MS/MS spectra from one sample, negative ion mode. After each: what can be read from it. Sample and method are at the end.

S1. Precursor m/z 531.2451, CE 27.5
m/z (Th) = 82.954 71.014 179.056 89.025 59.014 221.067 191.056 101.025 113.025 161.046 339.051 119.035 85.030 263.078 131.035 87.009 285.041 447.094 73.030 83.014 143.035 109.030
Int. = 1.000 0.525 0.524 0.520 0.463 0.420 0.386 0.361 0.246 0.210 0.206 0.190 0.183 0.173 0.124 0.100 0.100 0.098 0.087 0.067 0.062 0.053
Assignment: Composition C25H39O12-; not identified further.
Peaks:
- 285.041: C15H9O6-
- 263.078: C10H15O8-
- 221.067: C8H13O7-
- 191.056: C7H11O6-
- 179.056: C6H11O6-
- 161.046: C6H9O5-
- 143.035: C6H7O4-
- 131.035: C5H7O4-
- 119.035: C4H7O4-
- 113.025: C5H5O3-
- 109.030: C6H5O2-
- 101.025: C4H5O3-
- 89.025: C3H5O3-
- 87.009: C3H3O3-
- 85.030: C4H5O2-
- 83.014: C4H3O2-
- 73.030: C3H5O2-
- 71.014: C3H3O2-
- 59.014: C2H3O2-

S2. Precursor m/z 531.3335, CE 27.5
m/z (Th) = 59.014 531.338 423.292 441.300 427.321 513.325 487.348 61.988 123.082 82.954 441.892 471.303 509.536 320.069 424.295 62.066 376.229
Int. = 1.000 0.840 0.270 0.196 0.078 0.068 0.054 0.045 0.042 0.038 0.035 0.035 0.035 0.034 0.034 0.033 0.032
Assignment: By mass alone: 59.014 C2H3O2-. Formula candidates: C32H43N4O3- (score 0.10, explains 71%). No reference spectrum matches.

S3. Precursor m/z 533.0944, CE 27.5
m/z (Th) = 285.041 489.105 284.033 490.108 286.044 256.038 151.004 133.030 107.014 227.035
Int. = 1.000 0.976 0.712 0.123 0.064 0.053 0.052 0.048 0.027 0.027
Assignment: Tentatively UNII-Y21Y84KXUM, O=C(O)CC(=O)OCC1OC(Oc2c(-c3ccc(O)cc3)oc3cc(O)cc(O)c3c2=O)C(O)C(O)C1O or a related isomer (C24H22O14, [M-H]-). Class: Flavonoids.
Candidates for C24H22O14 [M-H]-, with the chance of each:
- UNII-Y21Y84KXUM, O=C(O)CC(=O)OCC1OC(Oc2c(-c3ccc(O)cc3)oc3cc(O)cc(O)c3c2=O)C(O)C(O)C1O (35%)
- O=C(O)CC(=O)OC1C(CO)OC(Oc2c(-c3ccc(O)cc3)oc3cc(O)cc(O)c3c2=O)C(O)C1O (8%)
- O=C(O)CC(=O)OC1C(O)C(CO)OC(Oc2c(-c3ccc(O)cc3)oc3cc(O)cc(O)c3c2=O)C1O (7%)
- not listed (50%)
Peaks:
- 489.105: C23H21O12-
- 285.041: C15H9O6-
- 284.033: C15H8O6-•
- 133.030: C8H5O2-

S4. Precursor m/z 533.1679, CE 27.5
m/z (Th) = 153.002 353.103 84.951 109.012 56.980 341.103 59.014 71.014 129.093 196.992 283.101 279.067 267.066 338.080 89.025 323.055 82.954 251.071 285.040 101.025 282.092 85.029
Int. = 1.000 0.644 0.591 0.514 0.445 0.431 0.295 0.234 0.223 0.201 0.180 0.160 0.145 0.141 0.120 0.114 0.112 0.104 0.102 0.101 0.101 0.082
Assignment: By mass alone: 129.093 C7H13O2-, 101.025 C4H5O3-, 89.025 C3H5O3-, 85.029 C4H5O2-, 71.014 C3H3O2-, 59.014 C2H3O2-. No confident formula. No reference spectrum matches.

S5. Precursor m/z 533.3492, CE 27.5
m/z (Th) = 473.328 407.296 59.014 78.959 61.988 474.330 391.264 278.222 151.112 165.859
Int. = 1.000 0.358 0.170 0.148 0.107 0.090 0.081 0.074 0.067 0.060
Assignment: Precursor loses C2H4O2 to 473.328. By mass alone: 59.014 C2H3O2-. No confident formula. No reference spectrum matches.

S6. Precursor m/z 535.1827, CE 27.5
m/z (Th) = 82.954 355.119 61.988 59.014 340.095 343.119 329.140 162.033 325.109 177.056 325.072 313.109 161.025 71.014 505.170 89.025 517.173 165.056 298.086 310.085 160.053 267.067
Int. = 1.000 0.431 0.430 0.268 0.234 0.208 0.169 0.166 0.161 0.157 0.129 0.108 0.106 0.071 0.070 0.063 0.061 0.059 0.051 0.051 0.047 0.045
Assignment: Ion formula probably C26H31O12-.
Peaks:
- 517.173: C26H29O11-
- 355.119: C20H19O6-
- 343.119: C19H19O6-
- 340.095: C19H16O6-•
- 329.140: C19H21O5-
- 325.109: C19H17O5-
- 325.072: C18H13O6-
- 313.109: C18H17O5-
- 267.067: C16H11O4-
- 177.056: C10H9O3-
- 165.056: C9H9O3-
- 162.033: C9H6O3-•
- 161.025: C9H5O3-
- 89.025: C3H5O3-
- 71.014: C3H3O2-
- 59.014: C2H3O2-

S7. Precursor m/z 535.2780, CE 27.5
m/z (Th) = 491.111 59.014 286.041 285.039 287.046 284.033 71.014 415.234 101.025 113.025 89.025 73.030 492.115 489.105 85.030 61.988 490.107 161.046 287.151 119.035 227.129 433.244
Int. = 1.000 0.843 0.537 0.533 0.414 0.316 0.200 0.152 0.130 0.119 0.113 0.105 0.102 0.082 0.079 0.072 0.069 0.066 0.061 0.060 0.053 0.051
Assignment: By mass alone: 161.046 C6H9O5-, 119.035 C4H7O4-, 113.025 C5H5O3-, 101.025 C4H5O3-, 89.025 C3H5O3-, 85.030 C4H5O2-, 73.030 C3H5O2-, 71.014 C3H3O2-, 59.014 C2H3O2-. No confident formula. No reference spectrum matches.

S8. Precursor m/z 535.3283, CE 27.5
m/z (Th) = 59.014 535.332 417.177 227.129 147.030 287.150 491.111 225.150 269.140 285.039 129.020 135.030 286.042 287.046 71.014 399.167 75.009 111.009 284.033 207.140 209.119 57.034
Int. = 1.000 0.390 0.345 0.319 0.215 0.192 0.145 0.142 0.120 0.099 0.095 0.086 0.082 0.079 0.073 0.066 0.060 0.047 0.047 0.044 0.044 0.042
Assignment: Ion formula probably C30H47O8-.
Peaks:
- 535.332: precursor
- 287.150: C14H23O6-
- 269.140: C14H21O5-
- 227.129: C12H19O4-
- 225.150: C13H21O3-
- 209.119: C12H17O3-
- 207.140: C13H19O2-
- 147.030: C5H7O5-
- 135.030: C4H7O5-
- 129.020: C5H5O4-
- 111.009: C5H3O3-
- 75.009: C2H3O3-
- 71.014: C3H3O2-
- 59.014: C2H3O2-
- 57.034: C3H5O-

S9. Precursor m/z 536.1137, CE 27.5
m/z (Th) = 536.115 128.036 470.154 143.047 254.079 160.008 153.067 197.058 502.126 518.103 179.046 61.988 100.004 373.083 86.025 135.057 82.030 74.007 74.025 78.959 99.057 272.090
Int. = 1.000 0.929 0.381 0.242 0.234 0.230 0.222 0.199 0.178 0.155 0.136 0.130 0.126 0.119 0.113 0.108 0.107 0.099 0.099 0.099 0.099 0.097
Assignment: Precursor loses H2O to 518.103, H2S to 502.126. By mass alone: 153.067 C7H9N2O2-, 143.047 C5H7N2O3-, 128.036 C5H6NO3-, 100.004 C3H2NO3-, 99.057 C4H7N2O-, 86.025 C3H4NO2-, 82.030 C4H4NO-, 74.025 C2H4NO2-. No confident formula. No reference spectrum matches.

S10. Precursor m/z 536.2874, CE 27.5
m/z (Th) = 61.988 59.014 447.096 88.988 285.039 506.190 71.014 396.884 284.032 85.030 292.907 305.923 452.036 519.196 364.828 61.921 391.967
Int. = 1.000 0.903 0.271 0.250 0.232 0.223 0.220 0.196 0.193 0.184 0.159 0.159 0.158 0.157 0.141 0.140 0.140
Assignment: By mass alone: 85.030 C4H5O2-, 71.014 C3H3O2-, 59.014 C2H3O2-. No confident formula. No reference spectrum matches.

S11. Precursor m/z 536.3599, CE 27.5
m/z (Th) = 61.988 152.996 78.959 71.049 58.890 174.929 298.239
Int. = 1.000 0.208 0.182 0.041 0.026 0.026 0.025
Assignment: Ion formula probably C30H50NO7-.

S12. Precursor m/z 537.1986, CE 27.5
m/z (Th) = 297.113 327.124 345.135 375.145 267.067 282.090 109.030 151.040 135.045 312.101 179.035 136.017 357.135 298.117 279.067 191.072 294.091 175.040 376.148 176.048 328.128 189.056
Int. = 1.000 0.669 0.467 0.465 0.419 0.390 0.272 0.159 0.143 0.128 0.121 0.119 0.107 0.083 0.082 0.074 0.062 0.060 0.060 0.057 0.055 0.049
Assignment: Tentatively COc1cc(C2OCC(C(O)c3ccc(OC4OC(CO)C(O)C(O)C4O)c(OC)c3)C2CO)ccc1O or a related isomer (C26H34O12, [M-H]-).
Candidates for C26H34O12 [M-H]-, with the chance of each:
- COc1cc(C(O)C2COC(c3ccc(OC4OC(CO)C(O)C(O)C4O)c(OC)c3)C2CO)ccc1O (30%)
- COc1cc(C2OCC(C(O)c3ccc(OC4OC(CO)C(O)C(O)C4O)c(OC)c3)C2CO)ccc1O (15%)
- olivil 4-O-glucopyranoside, COc1cc(CC2(O)COC(c3ccc(OC4OC(CO)C(O)C(O)C4O)c(OC)c3)C2CO)ccc1O (3%)
- not listed (52%)
Peaks:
- 375.145: C20H23O7-
- 357.135: C20H21O6-
- 345.135: C19H21O6-
- 327.124: C19H19O5-
- 312.101: C18H16O5-•
- 297.113: C18H17O4-
- 282.090: C17H14O4-•
- 279.067: C17H11O4-
- 267.067: C16H11O4-
- 191.072: C11H11O3-
- 189.056: C11H9O3-
- 179.035: C9H7O4-
- 175.040: C10H7O3-
- 151.040: C8H7O3-
- 136.017: C7H4O3-•
- 135.045: C8H7O2-
- 109.030: C6H5O2-

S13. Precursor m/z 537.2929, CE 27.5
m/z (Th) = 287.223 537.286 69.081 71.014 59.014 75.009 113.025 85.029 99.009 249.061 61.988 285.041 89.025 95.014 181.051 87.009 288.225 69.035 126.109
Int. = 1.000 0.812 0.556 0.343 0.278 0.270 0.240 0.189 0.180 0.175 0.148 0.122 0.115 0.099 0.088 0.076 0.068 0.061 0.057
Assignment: By mass alone: 113.025 C5H5O3-, 99.009 C4H3O3-, 95.014 C5H3O2-, 89.025 C3H5O3-, 87.009 C3H3O3-, 85.029 C4H5O2-, 75.009 C2H3O3-, 71.014 C3H3O2-, 69.035 C4H5O-, 59.014 C2H3O2-. Possible markers: 113.025 (hexuronic acid or hexose fragment). No confident formula. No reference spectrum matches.

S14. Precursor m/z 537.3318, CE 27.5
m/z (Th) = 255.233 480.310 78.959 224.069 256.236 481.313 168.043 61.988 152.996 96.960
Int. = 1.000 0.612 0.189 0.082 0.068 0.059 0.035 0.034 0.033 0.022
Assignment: C25H50N2O8P-; most likely C25H51N2O8P as [M-H]-. No structure assigned. Class: Glycerophospholipids.
Candidates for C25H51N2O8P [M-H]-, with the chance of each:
- CCCCCCCCCCCCCCCC(=O)OCC(COP(=O)(O)OCCN(C)C)OC(=O)NC (in silico) (15%)
- not listed (85%)
Peaks:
- 480.310: C23H47NO7P-
- 255.233: C16H31O2-
- 224.069: C7H15NO5P-
- 78.959: O3P-

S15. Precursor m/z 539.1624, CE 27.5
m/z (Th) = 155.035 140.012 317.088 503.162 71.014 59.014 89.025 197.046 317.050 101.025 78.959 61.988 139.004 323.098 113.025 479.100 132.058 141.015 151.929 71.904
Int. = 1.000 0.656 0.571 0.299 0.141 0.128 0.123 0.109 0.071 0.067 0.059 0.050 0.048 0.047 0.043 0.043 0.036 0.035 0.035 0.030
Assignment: Ion formula probably C21H31O16-.
Peaks:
- 323.098: C12H19O10-
- 317.088: C13H17O9-
- 197.046: C9H9O5-
- 155.035: C7H7O4-
- 140.012: C6H4O4-•
- 113.025: C5H5O3-
- 101.025: C4H5O3-
- 89.025: C3H5O3-
- 71.014: C3H3O2-
- 59.014: C2H3O2-

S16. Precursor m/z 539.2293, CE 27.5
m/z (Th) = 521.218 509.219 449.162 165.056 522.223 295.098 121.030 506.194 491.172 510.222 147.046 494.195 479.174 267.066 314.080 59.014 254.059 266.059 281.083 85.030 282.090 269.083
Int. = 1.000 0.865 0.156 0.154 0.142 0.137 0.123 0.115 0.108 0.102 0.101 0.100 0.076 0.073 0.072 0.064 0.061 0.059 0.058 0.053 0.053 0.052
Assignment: Tentatively COc1cc(CC(CO)C(CO)Cc2cc(OC)c3c(c2)C(CO)C(c2ccc(O)c(OC)c2)O3)ccc1O or a related isomer (C30H36O9, [M-H]-).
Candidates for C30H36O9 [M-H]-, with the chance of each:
- COc1cc(CC(CO)C(CO)Cc2cc(OC)c3c(c2)C(CO)C(c2ccc(O)c(OC)c2)O3)ccc1O (35%)
- not listed (65%)
Peaks:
- 521.218: C30H33O8-
- 509.219: C29H33O8-
- 494.195: C28H30O8-•
- 491.172: C28H27O8-
- 479.174: C27H27O8-
- 449.162: C26H25O7-
- 295.098: C18H15O4-
- 281.083: C17H13O4-
- 269.083: C16H13O4-
- 165.056: C9H9O3-
- 147.046: C9H7O2-
- 121.030: C7H5O2-
- 85.030: C4H5O2-
- 59.014: C2H3O2-

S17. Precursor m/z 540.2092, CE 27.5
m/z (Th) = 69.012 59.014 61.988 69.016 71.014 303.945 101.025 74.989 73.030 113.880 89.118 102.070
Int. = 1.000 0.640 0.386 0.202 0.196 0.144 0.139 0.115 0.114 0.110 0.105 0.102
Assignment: By mass alone: 101.025 C4H5O3-, 73.030 C3H5O2-, 71.014 C3H3O2-, 59.014 C2H3O2-. No confident formula. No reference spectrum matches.

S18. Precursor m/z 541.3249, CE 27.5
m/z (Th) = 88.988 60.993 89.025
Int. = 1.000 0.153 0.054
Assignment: By mass alone: 89.025 C3H5O3-. Formula candidates: C25H49O12- (score 0.09, explains 94%). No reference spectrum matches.

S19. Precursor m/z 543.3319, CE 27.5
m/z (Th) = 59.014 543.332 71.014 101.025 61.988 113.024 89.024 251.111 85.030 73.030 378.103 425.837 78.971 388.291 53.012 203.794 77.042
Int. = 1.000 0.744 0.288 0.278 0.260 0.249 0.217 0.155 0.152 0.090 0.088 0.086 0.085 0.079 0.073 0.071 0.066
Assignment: By mass alone: 113.024 C5H5O3-, 101.025 C4H5O3-, 89.024 C3H5O3-, 85.030 C4H5O2-, 73.030 C3H5O2-, 71.014 C3H3O2-, 59.014 C2H3O2-. Possible markers: 113.024 (hexuronic acid or hexose fragment), 89.024 (lactate). No confident formula. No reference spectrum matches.

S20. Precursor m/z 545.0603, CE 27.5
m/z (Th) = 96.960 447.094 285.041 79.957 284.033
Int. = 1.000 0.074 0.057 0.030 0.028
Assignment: Reads as inorganic or metal-containing ion.

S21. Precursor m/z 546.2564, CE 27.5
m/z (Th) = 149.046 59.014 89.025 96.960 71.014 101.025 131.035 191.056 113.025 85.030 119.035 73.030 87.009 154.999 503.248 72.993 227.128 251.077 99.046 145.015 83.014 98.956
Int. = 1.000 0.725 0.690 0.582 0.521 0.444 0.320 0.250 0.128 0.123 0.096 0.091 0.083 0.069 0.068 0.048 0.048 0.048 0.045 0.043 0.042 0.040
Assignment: Formula candidates: C25H40NO12- (score 0.81, explains 86%); C26H44NO7S2- (score 0.17, explains 92%). Under C25H40NO12-: peaks explained: 251.077 C9H15O8-, 191.056 C7H11O6-, 149.046 C5H9O5-, 145.015 C5H5O5-, 131.035 C5H7O4-, 119.035 C4H7O4-, 113.025 C5H5O3-, 101.025 C4H5O3-, 99.046 C5H7O2-, 89.025 C3H5O3-, 87.009 C3H3O3-, 85.030 C4H5O2-, 83.014 C4H3O2-, 73.030 C3H5O2-, 72.993 C2HO3-, 71.014 C3H3O2-, 59.014 C2H3O2-. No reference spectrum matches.

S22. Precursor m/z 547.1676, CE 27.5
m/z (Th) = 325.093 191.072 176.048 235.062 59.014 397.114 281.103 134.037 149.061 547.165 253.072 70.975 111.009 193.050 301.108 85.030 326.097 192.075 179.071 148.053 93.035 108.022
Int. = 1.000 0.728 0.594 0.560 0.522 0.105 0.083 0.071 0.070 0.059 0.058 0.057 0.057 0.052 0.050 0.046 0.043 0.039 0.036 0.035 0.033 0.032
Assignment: C23H31O15-; most likely C23H32O15 as [M-H]-. No structure assigned.
Peaks:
- 547.165: precursor
- 397.114: C18H21O10-
- 325.093: C15H17O8-
- 281.103: C14H17O6-
- 253.072: C12H13O6-
- 235.062: C12H11O5-
- 193.050: C10H9O4-
- 191.072: C11H11O3-
- 176.048: C10H8O3-•
- 149.061: C9H9O2-
- 111.009: C5H3O3-
- 85.030: C4H5O2-
- 59.014: C2H3O2-

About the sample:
Species named by the depositors: Platycodon grandiflorus
Instrument: Q Exactive
Title: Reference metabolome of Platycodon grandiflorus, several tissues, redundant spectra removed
